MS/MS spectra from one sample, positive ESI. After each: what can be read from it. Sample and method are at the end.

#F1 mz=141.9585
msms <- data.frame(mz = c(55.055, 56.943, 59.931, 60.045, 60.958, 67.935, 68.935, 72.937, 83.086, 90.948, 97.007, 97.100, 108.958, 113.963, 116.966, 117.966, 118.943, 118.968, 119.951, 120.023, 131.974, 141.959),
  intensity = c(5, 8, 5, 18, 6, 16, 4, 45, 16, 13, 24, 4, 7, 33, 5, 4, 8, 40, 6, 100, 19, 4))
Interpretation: Likely inorganic or metal-containing ion. Retention time: 2.7 min.

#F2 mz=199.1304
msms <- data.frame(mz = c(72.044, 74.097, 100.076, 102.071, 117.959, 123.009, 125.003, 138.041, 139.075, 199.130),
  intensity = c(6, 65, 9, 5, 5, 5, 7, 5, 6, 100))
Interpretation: By mass alone: 139.075 C8H11O2+, 74.097 C4H12N+. No formula scored well. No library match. Retention time: 2.7 min.

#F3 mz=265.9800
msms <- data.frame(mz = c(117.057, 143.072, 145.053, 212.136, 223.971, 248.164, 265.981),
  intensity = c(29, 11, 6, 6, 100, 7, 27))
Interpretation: Likely formula C11H8BrNO2 ([M+H]+, ion C11H9BrNO2+). Retention time: 2.8 min.
Peaks:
- 117.057: C8H7N+•
- 143.072: C10H9N+•
- 223.971: C9H7BrNO+ (C2H2O lost)
- 265.981: C11H9BrNO2+ precursor

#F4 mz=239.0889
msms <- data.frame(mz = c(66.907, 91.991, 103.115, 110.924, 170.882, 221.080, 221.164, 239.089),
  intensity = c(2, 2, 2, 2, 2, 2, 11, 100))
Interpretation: The ion is C10H16NaO5+. This ion alone may not settle the call. Retention time: 2.8 min.

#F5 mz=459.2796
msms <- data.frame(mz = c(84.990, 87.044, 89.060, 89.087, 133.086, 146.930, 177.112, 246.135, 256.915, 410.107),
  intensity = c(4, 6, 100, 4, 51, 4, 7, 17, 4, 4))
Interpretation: [M+H]+ of C20H42O11, probably decaethylene glycol, OCCOCCOCCOCCOCCOCCOCCOCCOCCOCCO. Retention time: 2.8 min.
Chance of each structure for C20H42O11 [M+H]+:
- decaethylene glycol, OCCOCCOCCOCCOCCOCCOCCOCCOCCOCCO: 89%
- other: 11%
Peaks:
- 87.044: C4H7O2+
- 89.060: C4H9O2+
- 133.086: C6H13O3+
- 177.112: C8H17O4+

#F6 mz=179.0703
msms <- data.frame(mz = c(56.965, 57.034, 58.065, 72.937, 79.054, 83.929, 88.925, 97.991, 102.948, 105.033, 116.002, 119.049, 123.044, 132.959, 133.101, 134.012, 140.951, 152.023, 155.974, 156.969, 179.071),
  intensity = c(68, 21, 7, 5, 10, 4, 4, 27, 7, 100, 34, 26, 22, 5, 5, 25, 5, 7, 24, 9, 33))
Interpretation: Ion formula probably C10H11O3+. The call may need more than this one scan. Retention time: 2.8 min.

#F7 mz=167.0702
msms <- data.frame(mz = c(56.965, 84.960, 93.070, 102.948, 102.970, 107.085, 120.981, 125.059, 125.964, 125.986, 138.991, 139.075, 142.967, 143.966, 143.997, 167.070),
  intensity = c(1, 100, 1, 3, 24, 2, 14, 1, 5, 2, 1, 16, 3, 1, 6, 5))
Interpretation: Likely formula C9H10O3 ([M+H]+, ion C9H11O3+). Some main peaks are unassigned, so the spectrum may be mixed. Retention time: 2.8 min.

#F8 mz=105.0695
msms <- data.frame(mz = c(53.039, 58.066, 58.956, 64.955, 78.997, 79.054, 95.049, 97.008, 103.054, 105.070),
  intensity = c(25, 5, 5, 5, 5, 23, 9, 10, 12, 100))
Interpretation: The ion is C8H9+. This scan alone may not settle the call. Retention time: 2.8 min.

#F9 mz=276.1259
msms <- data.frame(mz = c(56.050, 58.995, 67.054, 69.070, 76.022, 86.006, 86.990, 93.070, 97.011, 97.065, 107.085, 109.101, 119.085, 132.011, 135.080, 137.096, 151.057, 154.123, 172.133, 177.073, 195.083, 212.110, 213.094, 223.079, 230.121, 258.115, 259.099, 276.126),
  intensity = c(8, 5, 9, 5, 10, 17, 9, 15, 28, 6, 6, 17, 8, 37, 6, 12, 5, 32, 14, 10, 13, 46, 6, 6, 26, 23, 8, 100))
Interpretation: Tentatively 2-(7-carboxyheptyl)-1,3-thiazolidine-4-carboxylic acid, O=C(O)CCCCCCCC1NC(C(=O)O)CS1 (C12H21NO4S, [M+H]+). Class: Carboxylic acids and derivatives. Retention time: 2.8 min.
Chance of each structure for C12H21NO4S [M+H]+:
- 2-(7-carboxyheptyl)-1,3-thiazolidine-4-carboxylic acid, O=C(O)CCCCCCCC1NC(C(=O)O)CS1: 68%
- other: 32%
Peaks:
- 56.050: C3H6N+
- 58.995: C2H3S+
- 67.054: C5H7+
- 69.070: C5H9+
- 76.022: C2H6NS+
- 86.006: C3H4NS+ (C9H18O4 lost)
- 86.990: C3H3OS+ (C9H19NO3 lost)
- 93.070: C7H9+ (C5H13NO4S lost)
- 97.011: C5H5S+ (C7H17NO4 lost)
- 97.065: C6H9O+ (C6H13NO3S lost)
- 107.085: C8H11+ (C4H11NO4S lost)
- 109.101: C8H13+ (C4H9NO4S lost)
- 119.085: C9H11+ (C3H11NO4S lost)
- 132.011: C4H6NO2S+ (C8H16O2 lost)
- 135.080: C9H11O+ (C3H11NO3S lost)
- 137.096: C9H13O+ (C3H9NO3S lost)
- 151.057: C9H11S+ (C3H11NO4 lost)
- 154.123: C9H16NO+ (C3H6O3S lost)
- 172.133: C9H18NO2+ (C3H4O2S lost)
- 177.073: C11H13S+ (CH9NO4 lost)
- 195.083: C11H15OS+ (CH7NO3 lost)
- 212.110: C11H18NOS+ (CH2O2 + H2O lost)
- 213.094: C11H17O2S+ (CH5NO2 lost)
- 223.079: C12H15O2S+ (2 H2O + NH3 lost)
- 230.121: C11H20NO2S+ (CH2O2 lost)
- 258.115: C12H20NO3S+ (H2O lost)
- 259.099: C12H19O4S+ (NH3 lost)
- 276.126: C12H22NO4S+ precursor

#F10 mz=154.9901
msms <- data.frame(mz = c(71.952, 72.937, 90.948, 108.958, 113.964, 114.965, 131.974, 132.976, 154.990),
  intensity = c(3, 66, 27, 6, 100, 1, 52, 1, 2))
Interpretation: Likely inorganic or metal-containing ion. Retention time: 2.9 min.

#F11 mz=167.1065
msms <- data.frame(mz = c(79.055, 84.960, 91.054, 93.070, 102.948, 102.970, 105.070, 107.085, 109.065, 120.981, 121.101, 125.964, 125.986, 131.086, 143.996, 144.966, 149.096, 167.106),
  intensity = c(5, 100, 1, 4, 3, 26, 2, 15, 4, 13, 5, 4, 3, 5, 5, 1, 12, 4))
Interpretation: Ion formula probably C10H15O2+. Some main peaks are unassigned, so the spectrum may be mixed. Retention time: 2.9 min.

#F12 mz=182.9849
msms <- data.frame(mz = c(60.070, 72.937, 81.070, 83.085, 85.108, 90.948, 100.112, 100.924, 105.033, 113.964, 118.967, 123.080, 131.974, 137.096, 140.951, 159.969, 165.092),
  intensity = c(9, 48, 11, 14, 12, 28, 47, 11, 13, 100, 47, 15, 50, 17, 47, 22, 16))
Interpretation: Likely inorganic or metal-containing ion. This scan alone may not settle the call. Retention time: 2.9 min.

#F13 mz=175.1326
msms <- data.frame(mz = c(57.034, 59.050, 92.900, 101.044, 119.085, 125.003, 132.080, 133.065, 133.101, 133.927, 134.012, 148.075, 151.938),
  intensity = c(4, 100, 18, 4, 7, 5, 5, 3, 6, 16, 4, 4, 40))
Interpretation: Likely formula C9H18O3 ([M+H]+, ion C9H19O3+). This scan alone may not settle the call. Retention time: 2.9 min.
Chance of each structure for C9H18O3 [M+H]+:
- 2,4,6-Triethyl-1,3,5-trioxane, CCC1OC(CC)OC(CC)O1: 44%
- other: 56%
Peaks:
- 57.034: C3H5O+ (C6H14O2 lost)
- 59.050: C3H7O+ (C6H12O2 lost)

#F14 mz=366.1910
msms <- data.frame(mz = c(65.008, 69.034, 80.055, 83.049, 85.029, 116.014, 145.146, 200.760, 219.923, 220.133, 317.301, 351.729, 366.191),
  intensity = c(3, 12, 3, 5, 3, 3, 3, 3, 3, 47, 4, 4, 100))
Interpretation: Ion formula probably C19H28NO6+. This scan alone may not settle the call. Retention time: 3.0 min.
Peaks:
- 69.034: C4H5O+
- 83.049: C5H7O+
- 85.029: C4H5O2+
- 220.133: C13H18NO2+ (C6H10O4 lost)
- 366.191: C19H28NO6+ precursor

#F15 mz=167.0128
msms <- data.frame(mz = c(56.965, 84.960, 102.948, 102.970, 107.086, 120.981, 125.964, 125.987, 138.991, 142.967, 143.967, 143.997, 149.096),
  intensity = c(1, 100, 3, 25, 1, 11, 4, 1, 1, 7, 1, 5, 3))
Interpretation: Likely inorganic or metal-containing ion. Retention time: 3.0 min.

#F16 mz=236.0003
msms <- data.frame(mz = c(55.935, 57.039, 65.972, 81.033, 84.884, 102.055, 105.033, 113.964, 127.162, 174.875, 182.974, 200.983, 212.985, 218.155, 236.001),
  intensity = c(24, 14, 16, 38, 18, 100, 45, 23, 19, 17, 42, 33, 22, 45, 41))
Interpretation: No formula scored well. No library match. Retention time: 3.0 min.

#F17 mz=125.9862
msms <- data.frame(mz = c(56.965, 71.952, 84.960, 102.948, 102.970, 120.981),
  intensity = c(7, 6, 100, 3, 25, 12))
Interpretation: Likely calcium adduct ion: CaC3H4NO2+. Retention time: 3.0 min.

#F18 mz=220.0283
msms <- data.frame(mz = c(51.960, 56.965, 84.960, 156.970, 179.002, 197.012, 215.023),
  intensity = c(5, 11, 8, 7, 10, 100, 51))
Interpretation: Likely metal adduct ion. Retention time: 3.0 min.

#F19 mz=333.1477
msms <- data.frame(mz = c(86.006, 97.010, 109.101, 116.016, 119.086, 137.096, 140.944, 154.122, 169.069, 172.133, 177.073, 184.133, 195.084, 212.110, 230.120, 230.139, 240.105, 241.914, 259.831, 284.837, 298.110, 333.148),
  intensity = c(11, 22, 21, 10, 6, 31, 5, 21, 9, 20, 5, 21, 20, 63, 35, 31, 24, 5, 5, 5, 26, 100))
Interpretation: Likely formula C14H24N2O5S ([M+H]+, ion C14H25N2O5S+). Class: Carboxylic acids and derivatives. Retention time: 3.1 min.
Chance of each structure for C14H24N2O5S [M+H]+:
- O=C(O)CCCCCCCC1NC(C(=O)NCC(=O)O)CS1 (in silico): 17%
- other: 83%
Peaks:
- 86.006: C3H4NS+
- 97.010: C5H5S+
- 109.101: C8H13+
- 116.016: C4H6NOS+
- 119.086: C9H11+
- 137.096: C9H13O+ (C5H12N2O4S lost)
- 154.122: C9H16NO+ (C5H9NO4S lost)
- 169.069: C9H13OS+ (C5H12N2O4 lost)
- 172.133: C9H18NO2+ (C5H7NO3S lost)
- 177.073: C11H13S+ (C3H12N2O5 lost)
- 184.133: C10H18NO2+ (C4H7NO3S lost)
- 195.084: C11H15OS+ (C3H10N2O4 lost)
- 212.110: C11H18NOS+ (C3H7NO4 lost)
- 230.120: C11H20NO2S+ (C3H5NO3 lost)
- 230.139: C11H20NO4+ (C3H5NOS lost)
- 240.105: C12H18NO2S+ (C2H7NO3 lost)
- 298.110: C14H20NO4S+ (H2O + NH3 lost)
- 333.148: C14H25N2O5S+ precursor

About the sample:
Source: Homo sapiens
Instrument: Q Exactive
Extract: methanol-water (4:1)
Clinical group: sleep deprivation
Material: blood plasma
Time: Visit2
Sampling clock time: 11:15
Method: C18 positive mode Q Exactive
Title: ONR Primary - Human-Plasma
Keywords: GNPS, metabolomics, sleep, humans
Accession: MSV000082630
